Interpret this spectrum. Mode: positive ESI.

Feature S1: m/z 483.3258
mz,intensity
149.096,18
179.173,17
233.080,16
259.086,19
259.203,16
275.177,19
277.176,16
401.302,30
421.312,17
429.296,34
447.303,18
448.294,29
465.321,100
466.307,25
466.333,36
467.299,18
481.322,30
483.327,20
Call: Precursor loses 2 H2O to 447.303, 3 H2O to 429.296. It comes off at 346 s.

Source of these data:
Source given for the study: environmental samples
MS platform: maXis
Treatment: cadaver decomposition
Method: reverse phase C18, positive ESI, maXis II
Setting: semi-arid steppe facility
Material: soil swab near human cadaver
Data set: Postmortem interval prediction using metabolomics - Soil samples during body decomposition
